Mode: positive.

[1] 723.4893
above 70% of base peak | 721.5865
30-70% | 148.9966 [C2H7NaO4P+] / 597.4871 / 723.4918 [precursor]
10-30% | 575.5075 [C37H67O4+ (loss of C2H6NaO4P)] / 598.4896 / 600.5034 / 601.5180 [C37H70NaO4+ (loss of C2H3O4P)]
below 10% | 109.1027 / 443.2480 [C21H41NaO6P+] / 467.2503 [C23H41NaO6P+] / 576.5057 / 577.5028 / 599.5062 / 602.5343 / 603.5369 [C37H72NaO4+ (loss of C2HO4P)] / 625.5056
ID: Ion formula probably C39H73NaO8P+. RT = 9.7 min

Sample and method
Instrument: maXis
Study design: Untargeted LC-MS/MS profiling of many fruit, vegetable and mixed food items from the Global FoodOmics project, each extracted with ethanol. The design is a catalogue of different foods, with blanks and standard mixes.
Run details: method: C18 UHPLC, positive mode, maXis Impact; run type: blank
Title: GFOP - Food - plate26 fruit/veg mixed
MassIVE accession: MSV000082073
